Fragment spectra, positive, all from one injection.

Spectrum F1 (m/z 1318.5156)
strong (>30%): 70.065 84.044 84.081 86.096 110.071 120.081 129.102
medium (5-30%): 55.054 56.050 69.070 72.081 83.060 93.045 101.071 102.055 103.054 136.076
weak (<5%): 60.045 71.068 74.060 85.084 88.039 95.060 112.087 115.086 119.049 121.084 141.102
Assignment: Low-mass fragments fit 136.076 C8H10NO+, 129.102 C6H13N2O+, 120.081 C8H10N+, 110.071 C5H8N3+, 103.054 C8H7+, 102.055 C4H8NO2+, 101.071 C4H9N2O+, 93.045 C5H5N2+, 86.096 C5H12N+, 84.081 C5H10N+, 84.044 C4H6NO+, 83.060 C4H7N2+, 72.081 C4H10N+, 70.065 C4H8N+, 69.070 C5H9+, 56.050 C3H6N+, 55.054 C4H7+. Observed at 4.7 min.

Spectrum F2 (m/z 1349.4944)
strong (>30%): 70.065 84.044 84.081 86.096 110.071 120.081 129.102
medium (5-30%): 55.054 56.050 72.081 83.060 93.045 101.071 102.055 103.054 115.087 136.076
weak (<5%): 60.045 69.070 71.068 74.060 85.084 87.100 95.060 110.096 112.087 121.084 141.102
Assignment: Low-mass fragments fit 136.076 C8H10NO+, 129.102 C6H13N2O+, 120.081 C8H10N+, 115.087 C5H11N2O+, 110.071 C5H8N3+, 103.054 C8H7+, 102.055 C4H8NO2+, 101.071 C4H9N2O+, 93.045 C5H5N2+, 86.096 C5H12N+, 84.081 C5H10N+, 84.044 C4H6NO+, 83.060 C4H7N2+, 72.081 C4H10N+, 70.065 C4H8N+, 56.050 C3H6N+, 55.054 C4H7+. Observed at 4.7 min.

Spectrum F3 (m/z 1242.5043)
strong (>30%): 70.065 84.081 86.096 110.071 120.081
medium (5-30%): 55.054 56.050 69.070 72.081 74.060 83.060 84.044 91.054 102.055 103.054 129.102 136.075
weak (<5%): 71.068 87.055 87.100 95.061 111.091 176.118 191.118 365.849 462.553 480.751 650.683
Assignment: Low-mass fragments fit 136.075 C8H10NO+, 129.102 C6H13N2O+, 120.081 C8H10N+, 110.071 C5H8N3+, 103.054 C8H7+, 102.055 C4H8NO2+, 91.054 C7H7+, 86.096 C5H12N+, 84.081 C5H10N+, 84.044 C4H6NO+, 83.060 C4H7N2+, 74.060 C3H8NO+, 72.081 C4H10N+, 70.065 C4H8N+, 69.070 C5H9+, 56.050 C3H6N+, 55.054 C4H7+. Observed at 4.8 min.

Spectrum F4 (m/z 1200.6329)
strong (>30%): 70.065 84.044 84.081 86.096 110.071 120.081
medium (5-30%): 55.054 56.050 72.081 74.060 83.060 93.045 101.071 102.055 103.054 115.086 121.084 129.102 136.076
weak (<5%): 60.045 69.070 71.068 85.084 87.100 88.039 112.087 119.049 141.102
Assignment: Low-mass fragments fit 136.076 C8H10NO+, 129.102 C6H13N2O+, 120.081 C8H10N+, 115.086 C5H11N2O+, 110.071 C5H8N3+, 103.054 C8H7+, 102.055 C4H8NO2+, 101.071 C4H9N2O+, 93.045 C5H5N2+, 86.096 C5H12N+, 84.081 C5H10N+, 84.044 C4H6NO+, 83.060 C4H7N2+, 74.060 C3H8NO+, 72.081 C4H10N+, 70.065 C4H8N+, 56.050 C3H6N+, 55.054 C4H7+. Observed at 4.8 min.

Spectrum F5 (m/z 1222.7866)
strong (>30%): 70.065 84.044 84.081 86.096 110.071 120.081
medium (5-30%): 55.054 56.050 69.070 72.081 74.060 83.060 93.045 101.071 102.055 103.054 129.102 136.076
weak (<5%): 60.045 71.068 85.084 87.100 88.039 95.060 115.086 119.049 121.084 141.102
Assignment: Low-mass fragments fit 136.076 C8H10NO+, 129.102 C6H13N2O+, 120.081 C8H10N+, 110.071 C5H8N3+, 103.054 C8H7+, 102.055 C4H8NO2+, 101.071 C4H9N2O+, 93.045 C5H5N2+, 86.096 C5H12N+, 84.081 C5H10N+, 84.044 C4H6NO+, 83.060 C4H7N2+, 74.060 C3H8NO+, 72.081 C4H10N+, 70.065 C4H8N+, 69.070 C5H9+, 56.050 C3H6N+, 55.054 C4H7+. Observed at 4.7 min.

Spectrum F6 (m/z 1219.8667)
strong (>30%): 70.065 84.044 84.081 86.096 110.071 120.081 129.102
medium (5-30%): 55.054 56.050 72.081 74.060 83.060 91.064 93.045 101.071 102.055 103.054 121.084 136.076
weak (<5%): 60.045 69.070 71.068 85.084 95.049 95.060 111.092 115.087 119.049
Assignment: Low-mass fragments fit 136.076 C8H10NO+, 129.102 C6H13N2O+, 120.081 C8H10N+, 110.071 C5H8N3+, 103.054 C8H7+, 102.055 C4H8NO2+, 101.071 C4H9N2O+, 93.045 C5H5N2+, 86.096 C5H12N+, 84.081 C5H10N+, 84.044 C4H6NO+, 83.060 C4H7N2+, 74.060 C3H8NO+, 72.081 C4H10N+, 70.065 C4H8N+, 56.050 C3H6N+, 55.054 C4H7+. Observed at 4.7 min.

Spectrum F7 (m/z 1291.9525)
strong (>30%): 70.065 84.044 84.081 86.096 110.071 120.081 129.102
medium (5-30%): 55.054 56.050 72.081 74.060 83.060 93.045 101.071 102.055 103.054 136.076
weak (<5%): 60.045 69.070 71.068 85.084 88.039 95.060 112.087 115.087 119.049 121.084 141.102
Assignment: Low-mass fragments fit 136.076 C8H10NO+, 129.102 C6H13N2O+, 120.081 C8H10N+, 110.071 C5H8N3+, 103.054 C8H7+, 102.055 C4H8NO2+, 101.071 C4H9N2O+, 93.045 C5H5N2+, 86.096 C5H12N+, 84.081 C5H10N+, 84.044 C4H6NO+, 83.060 C4H7N2+, 74.060 C3H8NO+, 72.081 C4H10N+, 70.065 C4H8N+, 56.050 C3H6N+, 55.054 C4H7+. Observed at 4.8 min.

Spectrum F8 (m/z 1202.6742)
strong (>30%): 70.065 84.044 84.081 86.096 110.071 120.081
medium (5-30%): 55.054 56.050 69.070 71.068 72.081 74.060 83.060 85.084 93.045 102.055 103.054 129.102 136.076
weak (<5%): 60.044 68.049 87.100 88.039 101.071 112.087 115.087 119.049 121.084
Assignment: Low-mass fragments fit 136.076 C8H10NO+, 129.102 C6H13N2O+, 120.081 C8H10N+, 110.071 C5H8N3+, 103.054 C8H7+, 102.055 C4H8NO2+, 93.045 C5H5N2+, 86.096 C5H12N+, 84.081 C5H10N+, 84.044 C4H6NO+, 83.060 C4H7N2+, 74.060 C3H8NO+, 72.081 C4H10N+, 70.065 C4H8N+, 69.070 C5H9+, 56.050 C3H6N+, 55.054 C4H7+. Observed at 4.7 min.

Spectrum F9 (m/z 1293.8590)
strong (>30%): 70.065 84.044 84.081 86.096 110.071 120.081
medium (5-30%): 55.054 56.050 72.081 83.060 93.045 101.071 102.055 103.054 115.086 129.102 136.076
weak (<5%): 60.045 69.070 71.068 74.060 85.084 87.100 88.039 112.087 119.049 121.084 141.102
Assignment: Low-mass fragments fit 136.076 C8H10NO+, 129.102 C6H13N2O+, 120.081 C8H10N+, 115.086 C5H11N2O+, 110.071 C5H8N3+, 103.054 C8H7+, 102.055 C4H8NO2+, 101.071 C4H9N2O+, 93.045 C5H5N2+, 86.096 C5H12N+, 84.081 C5H10N+, 84.044 C4H6NO+, 83.060 C4H7N2+, 72.081 C4H10N+, 70.065 C4H8N+, 56.050 C3H6N+, 55.054 C4H7+. Observed at 4.8 min.

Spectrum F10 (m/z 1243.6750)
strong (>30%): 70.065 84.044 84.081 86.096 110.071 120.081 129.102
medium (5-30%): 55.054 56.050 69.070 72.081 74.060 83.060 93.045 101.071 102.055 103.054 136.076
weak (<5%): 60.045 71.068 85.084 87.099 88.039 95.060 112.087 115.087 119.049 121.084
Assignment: Low-mass fragments fit 136.076 C8H10NO+, 129.102 C6H13N2O+, 120.081 C8H10N+, 110.071 C5H8N3+, 103.054 C8H7+, 102.055 C4H8NO2+, 101.071 C4H9N2O+, 93.045 C5H5N2+, 86.096 C5H12N+, 84.081 C5H10N+, 84.044 C4H6NO+, 83.060 C4H7N2+, 74.060 C3H8NO+, 72.081 C4H10N+, 70.065 C4H8N+, 69.070 C5H9+, 56.050 C3H6N+, 55.054 C4H7+. Observed at 4.8 min.

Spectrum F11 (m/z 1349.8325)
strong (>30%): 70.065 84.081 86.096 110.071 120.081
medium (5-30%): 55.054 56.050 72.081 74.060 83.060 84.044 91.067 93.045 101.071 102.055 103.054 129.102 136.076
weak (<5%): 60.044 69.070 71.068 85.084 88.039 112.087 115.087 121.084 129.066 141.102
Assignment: Low-mass fragments fit 136.076 C8H10NO+, 129.102 C6H13N2O+, 120.081 C8H10N+, 110.071 C5H8N3+, 103.054 C8H7+, 102.055 C4H8NO2+, 101.071 C4H9N2O+, 93.045 C5H5N2+, 86.096 C5H12N+, 84.081 C5H10N+, 84.044 C4H6NO+, 83.060 C4H7N2+, 74.060 C3H8NO+, 72.081 C4H10N+, 70.065 C4H8N+, 56.050 C3H6N+, 55.054 C4H7+. Observed at 4.7 min.

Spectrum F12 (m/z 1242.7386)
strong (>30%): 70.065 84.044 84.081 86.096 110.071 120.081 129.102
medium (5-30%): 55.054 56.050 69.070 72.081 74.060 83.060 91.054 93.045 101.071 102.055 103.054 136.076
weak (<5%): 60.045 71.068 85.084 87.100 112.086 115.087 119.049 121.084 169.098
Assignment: Low-mass fragments fit 136.076 C8H10NO+, 129.102 C6H13N2O+, 120.081 C8H10N+, 110.071 C5H8N3+, 103.054 C8H7+, 102.055 C4H8NO2+, 101.071 C4H9N2O+, 93.045 C5H5N2+, 91.054 C7H7+, 86.096 C5H12N+, 84.081 C5H10N+, 84.044 C4H6NO+, 83.060 C4H7N2+, 74.060 C3H8NO+, 72.081 C4H10N+, 70.065 C4H8N+, 69.070 C5H9+, 56.050 C3H6N+, 55.054 C4H7+. Observed at 4.8 min.

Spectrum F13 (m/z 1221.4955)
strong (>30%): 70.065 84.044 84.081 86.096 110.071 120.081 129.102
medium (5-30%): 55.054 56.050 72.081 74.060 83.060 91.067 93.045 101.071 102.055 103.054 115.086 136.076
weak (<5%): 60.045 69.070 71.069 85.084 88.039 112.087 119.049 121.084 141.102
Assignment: Low-mass fragments fit 136.076 C8H10NO+, 129.102 C6H13N2O+, 120.081 C8H10N+, 115.086 C5H11N2O+, 110.071 C5H8N3+, 103.054 C8H7+, 102.055 C4H8NO2+, 101.071 C4H9N2O+, 93.045 C5H5N2+, 86.096 C5H12N+, 84.081 C5H10N+, 84.044 C4H6NO+, 83.060 C4H7N2+, 74.060 C3H8NO+, 72.081 C4H10N+, 70.065 C4H8N+, 56.050 C3H6N+, 55.054 C4H7+. Observed at 4.7 min.

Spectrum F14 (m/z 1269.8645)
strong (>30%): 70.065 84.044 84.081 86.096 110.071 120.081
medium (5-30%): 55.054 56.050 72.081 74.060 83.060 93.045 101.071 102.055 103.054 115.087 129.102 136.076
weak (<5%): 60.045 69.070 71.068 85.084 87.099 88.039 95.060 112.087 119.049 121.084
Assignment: Low-mass fragments fit 136.076 C8H10NO+, 129.102 C6H13N2O+, 120.081 C8H10N+, 115.087 C5H11N2O+, 110.071 C5H8N3+, 103.054 C8H7+, 102.055 C4H8NO2+, 101.071 C4H9N2O+, 93.045 C5H5N2+, 86.096 C5H12N+, 84.081 C5H10N+, 84.044 C4H6NO+, 83.060 C4H7N2+, 74.060 C3H8NO+, 72.081 C4H10N+, 70.065 C4H8N+, 56.050 C3H6N+, 55.054 C4H7+. Observed at 4.7 min.

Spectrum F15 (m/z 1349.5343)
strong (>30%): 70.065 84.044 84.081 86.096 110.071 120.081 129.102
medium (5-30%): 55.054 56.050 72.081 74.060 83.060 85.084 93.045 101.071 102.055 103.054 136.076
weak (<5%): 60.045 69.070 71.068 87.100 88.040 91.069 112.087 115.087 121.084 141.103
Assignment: Low-mass fragments fit 136.076 C8H10NO+, 129.102 C6H13N2O+, 120.081 C8H10N+, 110.071 C5H8N3+, 103.054 C8H7+, 102.055 C4H8NO2+, 101.071 C4H9N2O+, 93.045 C5H5N2+, 86.096 C5H12N+, 84.081 C5H10N+, 84.044 C4H6NO+, 83.060 C4H7N2+, 74.060 C3H8NO+, 72.081 C4H10N+, 70.065 C4H8N+, 56.050 C3H6N+, 55.054 C4H7+. Observed at 4.8 min.

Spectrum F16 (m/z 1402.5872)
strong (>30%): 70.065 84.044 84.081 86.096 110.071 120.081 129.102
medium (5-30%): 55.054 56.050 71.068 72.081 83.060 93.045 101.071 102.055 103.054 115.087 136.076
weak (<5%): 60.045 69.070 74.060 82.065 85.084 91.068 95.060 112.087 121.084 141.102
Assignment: Low-mass fragments fit 136.076 C8H10NO+, 129.102 C6H13N2O+, 120.081 C8H10N+, 115.087 C5H11N2O+, 110.071 C5H8N3+, 103.054 C8H7+, 102.055 C4H8NO2+, 101.071 C4H9N2O+, 93.045 C5H5N2+, 86.096 C5H12N+, 84.081 C5H10N+, 84.044 C4H6NO+, 83.060 C4H7N2+, 72.081 C4H10N+, 70.065 C4H8N+, 56.050 C3H6N+, 55.054 C4H7+. Observed at 4.8 min.

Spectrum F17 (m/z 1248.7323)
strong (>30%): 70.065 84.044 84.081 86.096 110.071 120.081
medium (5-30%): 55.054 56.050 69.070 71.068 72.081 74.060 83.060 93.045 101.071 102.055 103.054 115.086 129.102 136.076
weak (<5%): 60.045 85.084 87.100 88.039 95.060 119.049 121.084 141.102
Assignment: Low-mass fragments fit 136.076 C8H10NO+, 129.102 C6H13N2O+, 120.081 C8H10N+, 115.086 C5H11N2O+, 110.071 C5H8N3+, 103.054 C8H7+, 102.055 C4H8NO2+, 101.071 C4H9N2O+, 93.045 C5H5N2+, 86.096 C5H12N+, 84.081 C5H10N+, 84.044 C4H6NO+, 83.060 C4H7N2+, 74.060 C3H8NO+, 72.081 C4H10N+, 70.065 C4H8N+, 69.070 C5H9+, 56.050 C3H6N+, 55.054 C4H7+. Observed at 4.7 min.

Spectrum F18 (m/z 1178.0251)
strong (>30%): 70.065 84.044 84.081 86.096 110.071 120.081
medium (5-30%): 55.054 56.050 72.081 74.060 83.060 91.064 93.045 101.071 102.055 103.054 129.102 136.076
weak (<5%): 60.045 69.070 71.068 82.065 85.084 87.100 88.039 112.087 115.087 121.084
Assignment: Low-mass fragments fit 136.076 C8H10NO+, 129.102 C6H13N2O+, 120.081 C8H10N+, 110.071 C5H8N3+, 103.054 C8H7+, 102.055 C4H8NO2+, 101.071 C4H9N2O+, 93.045 C5H5N2+, 86.096 C5H12N+, 84.081 C5H10N+, 84.044 C4H6NO+, 83.060 C4H7N2+, 74.060 C3H8NO+, 72.081 C4H10N+, 70.065 C4H8N+, 56.050 C3H6N+, 55.054 C4H7+. Observed at 4.7 min.

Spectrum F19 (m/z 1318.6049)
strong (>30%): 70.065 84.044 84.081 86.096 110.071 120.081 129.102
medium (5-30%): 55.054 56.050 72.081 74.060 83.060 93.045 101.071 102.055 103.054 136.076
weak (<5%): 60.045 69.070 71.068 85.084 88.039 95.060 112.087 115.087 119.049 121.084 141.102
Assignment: Low-mass fragments fit 136.076 C8H10NO+, 129.102 C6H13N2O+, 120.081 C8H10N+, 110.071 C5H8N3+, 103.054 C8H7+, 102.055 C4H8NO2+, 101.071 C4H9N2O+, 93.045 C5H5N2+, 86.096 C5H12N+, 84.081 C5H10N+, 84.044 C4H6NO+, 83.060 C4H7N2+, 74.060 C3H8NO+, 72.081 C4H10N+, 70.065 C4H8N+, 56.050 C3H6N+, 55.054 C4H7+. Observed at 4.8 min.

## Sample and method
Species: Mus musculus
MS platform: Q Exactive
Study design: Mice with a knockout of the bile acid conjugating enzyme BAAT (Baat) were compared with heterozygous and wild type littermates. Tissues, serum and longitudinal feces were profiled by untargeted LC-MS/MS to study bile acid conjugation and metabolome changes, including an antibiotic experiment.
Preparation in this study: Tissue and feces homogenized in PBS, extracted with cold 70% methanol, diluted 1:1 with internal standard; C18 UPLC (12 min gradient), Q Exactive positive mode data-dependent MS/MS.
Extract: 70% methanol
Material: blood serum
Title: BAAT knockout mouse metabolome
Keywords: Mouse, bile acid, BAAT
